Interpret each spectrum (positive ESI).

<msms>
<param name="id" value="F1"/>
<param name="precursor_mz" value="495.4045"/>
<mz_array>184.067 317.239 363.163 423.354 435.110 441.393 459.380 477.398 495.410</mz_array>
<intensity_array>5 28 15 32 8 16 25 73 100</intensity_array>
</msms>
Ion formula probably C30H55O5+. Retention time: 112 s.

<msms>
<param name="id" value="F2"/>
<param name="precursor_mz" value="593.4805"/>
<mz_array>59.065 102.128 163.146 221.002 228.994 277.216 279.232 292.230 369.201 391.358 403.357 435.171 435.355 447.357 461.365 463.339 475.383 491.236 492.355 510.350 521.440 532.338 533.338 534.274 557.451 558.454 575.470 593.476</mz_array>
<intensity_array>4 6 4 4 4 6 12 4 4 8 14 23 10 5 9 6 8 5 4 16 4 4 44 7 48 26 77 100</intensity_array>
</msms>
Mass differences fit H2O to 575.470. By mass alone: 102.128 C6H16N+. No formula scored well. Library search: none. Retention time: 115 s.

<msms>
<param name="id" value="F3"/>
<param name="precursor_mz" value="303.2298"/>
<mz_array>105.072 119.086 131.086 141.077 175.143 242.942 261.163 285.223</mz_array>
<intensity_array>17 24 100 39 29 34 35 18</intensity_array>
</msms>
By mass alone: 131.086 C10H11+, 119.086 C9H11+. No formula scored well. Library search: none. Retention time: 116 s.

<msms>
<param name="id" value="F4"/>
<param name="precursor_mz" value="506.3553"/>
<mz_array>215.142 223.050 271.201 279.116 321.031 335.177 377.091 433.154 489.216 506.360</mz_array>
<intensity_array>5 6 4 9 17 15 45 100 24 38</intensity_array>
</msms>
Ion formula probably C26H53NO6P+. Some main peaks are unassigned, so the spectrum may be mixed. Retention time: 117 s.

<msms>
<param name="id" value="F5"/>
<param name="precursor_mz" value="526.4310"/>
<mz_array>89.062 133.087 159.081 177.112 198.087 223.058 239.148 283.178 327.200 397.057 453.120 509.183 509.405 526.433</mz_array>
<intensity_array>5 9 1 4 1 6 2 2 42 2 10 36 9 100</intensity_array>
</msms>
C27H60NO8+; most likely C27H56O8 as [M+NH4]+. No structure assigned. This scan alone may not settle the call. Retention time: 117 s.
Peak assignments: m/z 239.148 C10H23O6+; m/z 327.200 C14H31O8+; m/z 509.405 C27H57O8+; m/z 526.433 C27H60NO8+ (precursor)
Structure candidates for C27H56O8 [M+NH4]+, most likely first: CCCCCCCCCCCCCOCCOCCOCCOCCOCCOCCOCCO 0.10; CC(C)CCCCCCCCCCOCCOCCOCCOCCOCCOCCOCCO 0.05; CCCCCCCCCCCC(C)OCCOCCOCCOCCOCCOCCOCCO (in silico) 0.05; none of these 0.80

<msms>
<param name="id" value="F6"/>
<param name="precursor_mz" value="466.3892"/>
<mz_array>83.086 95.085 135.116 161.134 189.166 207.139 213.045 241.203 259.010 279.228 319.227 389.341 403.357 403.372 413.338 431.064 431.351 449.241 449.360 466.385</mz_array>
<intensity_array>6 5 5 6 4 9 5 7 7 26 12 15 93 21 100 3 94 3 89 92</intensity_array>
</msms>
Mass differences fit H2O + NH3 to 431.351. By mass alone: 161.134 C12H17+, 83.086 C6H11+. No formula scored well. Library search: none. Retention time: 119 s.

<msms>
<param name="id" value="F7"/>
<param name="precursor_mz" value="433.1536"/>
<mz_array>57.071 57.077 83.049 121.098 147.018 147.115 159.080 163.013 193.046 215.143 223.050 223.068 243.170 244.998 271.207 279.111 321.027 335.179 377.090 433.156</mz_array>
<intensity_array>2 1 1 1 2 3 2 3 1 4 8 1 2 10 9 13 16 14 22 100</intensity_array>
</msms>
Mass differences fit C4H8 to 377.090, H3PO4 to 335.179. By mass alone: 57.071 C4H9+. Candidate ion formulas, none certain: C21H26N2O6P+ (score 0.16, explains 85%); C24H27NaO4P+ (score 0.11, explains 94%). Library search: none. Retention time: 122 s.

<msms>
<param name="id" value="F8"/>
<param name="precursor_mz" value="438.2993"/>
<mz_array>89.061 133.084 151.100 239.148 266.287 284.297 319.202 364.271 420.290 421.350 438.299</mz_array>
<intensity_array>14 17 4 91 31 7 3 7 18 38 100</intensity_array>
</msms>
Ion formula probably C21H45NO6P+. Retention time: 122 s.

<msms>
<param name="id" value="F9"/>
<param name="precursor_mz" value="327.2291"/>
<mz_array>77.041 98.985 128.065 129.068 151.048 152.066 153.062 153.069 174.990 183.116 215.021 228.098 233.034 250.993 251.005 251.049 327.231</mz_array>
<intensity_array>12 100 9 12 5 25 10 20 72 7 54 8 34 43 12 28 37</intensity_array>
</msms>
Ion formula probably C20H32NaO2+. Another ion of the same compound would help confirm this. Retention time: 124 s.

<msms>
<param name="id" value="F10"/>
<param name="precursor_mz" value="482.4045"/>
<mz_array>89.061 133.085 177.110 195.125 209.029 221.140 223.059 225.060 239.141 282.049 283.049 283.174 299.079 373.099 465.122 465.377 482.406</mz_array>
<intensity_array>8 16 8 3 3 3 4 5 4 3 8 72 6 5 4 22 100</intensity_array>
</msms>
C25H56NO7+; most likely C25H52O7 as [M+NH4]+. No structure assigned. This scan alone may not settle the call. Retention time: 125 s.
Peak assignments: m/z 195.125 C8H19O5+; m/z 283.174 C12H27O7+; m/z 465.377 C25H53O7+; m/z 482.406 C25H56NO7+ (precursor)
Structure candidates for C25H52O7 [M+NH4]+, most likely first: CCCCCCCCCCCCCOCCOCCOCCOCCOCCOCCO 0.23; CCCCCCCCCCCC(C)OCCOCCOCCOCCOCCOCCO (in silico) 0.04; none of these 0.73

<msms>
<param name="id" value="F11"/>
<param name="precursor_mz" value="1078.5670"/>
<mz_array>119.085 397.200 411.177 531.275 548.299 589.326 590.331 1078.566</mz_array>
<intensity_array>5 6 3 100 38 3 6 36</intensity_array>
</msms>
Ion formula probably C66H80NO12+. Another ion of the same compound would help confirm this. Some main peaks are unassigned, so the spectrum may be mixed. Retention time: 126 s.

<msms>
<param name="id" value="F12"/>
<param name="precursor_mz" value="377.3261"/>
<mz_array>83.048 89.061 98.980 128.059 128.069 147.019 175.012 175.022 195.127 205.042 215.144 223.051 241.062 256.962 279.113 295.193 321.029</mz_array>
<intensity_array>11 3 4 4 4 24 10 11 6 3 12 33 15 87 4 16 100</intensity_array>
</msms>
Ion formula probably C21H45O5+. This scan alone may not settle the call. Retention time: 127 s.

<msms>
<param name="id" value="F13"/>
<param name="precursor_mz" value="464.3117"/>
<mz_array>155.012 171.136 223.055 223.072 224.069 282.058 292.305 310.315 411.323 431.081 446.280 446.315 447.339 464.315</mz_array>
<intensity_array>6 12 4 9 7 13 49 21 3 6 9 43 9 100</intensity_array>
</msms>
Ion formula probably C23H47NO6P+. Retention time: 127 s.

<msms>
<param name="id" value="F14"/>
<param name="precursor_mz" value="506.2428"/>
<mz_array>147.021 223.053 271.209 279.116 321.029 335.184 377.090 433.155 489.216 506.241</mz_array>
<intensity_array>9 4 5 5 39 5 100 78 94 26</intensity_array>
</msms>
C23H42NO7P2+; most likely C23H38O7P2 as [M+NH4]+. No structure assigned. Retention time: 128 s.
Peak assignments: m/z 147.021 C5H8O3P+; m/z 279.116 C15H20O3P+; m/z 321.029 C11H15O7P2+; m/z 377.090 C15H23O7P2+; m/z 433.155 C19H31O7P2+; m/z 489.216 C23H39O7P2+; m/z 506.241 C23H42NO7P2+ (precursor)
Structure candidates for C23H38O7P2 [M+NH4]+, most likely first: CC(C)(C)c1cc(C(C)(C)C)c(OP2OCC3(CO2)COP(=O)(O)OC3)c(C(C)(C)C)c1 (in silico) 0.18; none of these 0.82

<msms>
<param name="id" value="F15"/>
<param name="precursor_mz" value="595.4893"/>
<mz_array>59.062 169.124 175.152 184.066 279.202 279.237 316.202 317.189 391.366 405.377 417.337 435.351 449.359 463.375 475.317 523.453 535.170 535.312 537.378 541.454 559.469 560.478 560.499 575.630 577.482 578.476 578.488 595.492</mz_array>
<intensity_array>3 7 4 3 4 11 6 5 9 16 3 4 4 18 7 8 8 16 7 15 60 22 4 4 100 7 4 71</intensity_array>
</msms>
C36H67O6+; most likely C36H66O6 as [M+H]+. No structure assigned. Retention time: 129 s.
Peak assignments: m/z 463.375 C29H51O4+; m/z 523.453 C36H59O2+; m/z 559.469 C36H63O4+; m/z 577.482 C36H65O5+; m/z 595.492 C36H67O6+ (precursor)

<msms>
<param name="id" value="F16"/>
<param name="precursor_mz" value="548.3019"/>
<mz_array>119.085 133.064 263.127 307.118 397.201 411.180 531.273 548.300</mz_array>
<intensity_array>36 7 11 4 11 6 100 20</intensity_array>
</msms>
C33H42NO6+; most likely C33H38O6 as [M+NH4]+. No structure assigned. Retention time: 130 s.
Peak assignments: m/z 119.085 C9H11+; m/z 133.064 C9H9O+; m/z 263.127 C15H19O4+; m/z 397.201 C24H29O5+; m/z 411.180 C24H27O6+; m/z 531.273 C33H39O6+; m/z 548.300 C33H42NO6+ (precursor)

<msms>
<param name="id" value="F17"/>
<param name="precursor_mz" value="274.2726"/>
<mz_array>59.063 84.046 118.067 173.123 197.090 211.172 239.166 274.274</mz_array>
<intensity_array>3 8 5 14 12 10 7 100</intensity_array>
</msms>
Ion formula probably C16H36NO2+. This scan alone may not settle the call. Retention time: 132 s.

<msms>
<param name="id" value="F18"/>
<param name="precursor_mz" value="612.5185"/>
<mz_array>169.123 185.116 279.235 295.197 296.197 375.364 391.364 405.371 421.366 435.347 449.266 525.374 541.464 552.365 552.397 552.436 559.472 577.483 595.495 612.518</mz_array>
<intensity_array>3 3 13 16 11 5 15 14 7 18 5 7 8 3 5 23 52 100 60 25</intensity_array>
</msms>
C36H70NO6+; most likely C36H66O6 as [M+NH4]+. No structure assigned. Retention time: 133 s.
Peak assignments: m/z 375.364 C26H47O+; m/z 405.371 C27H49O2+; m/z 421.366 C27H49O3+; m/z 541.464 C36H61O3+; m/z 559.472 C36H63O4+; m/z 577.483 C36H65O5+; m/z 595.495 C36H67O6+; m/z 612.518 C36H70NO6+ (precursor)

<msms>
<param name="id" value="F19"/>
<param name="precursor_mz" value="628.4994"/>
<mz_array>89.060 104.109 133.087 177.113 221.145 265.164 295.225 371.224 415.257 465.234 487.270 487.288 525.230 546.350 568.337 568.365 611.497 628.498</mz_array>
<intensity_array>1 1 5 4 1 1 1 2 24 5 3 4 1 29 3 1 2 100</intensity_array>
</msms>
Ion formula probably C32H70NO10+. This scan alone may not settle the call. Retention time: 134 s.

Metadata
This injection: run type: pooled QC; method: positive ion mode
Project: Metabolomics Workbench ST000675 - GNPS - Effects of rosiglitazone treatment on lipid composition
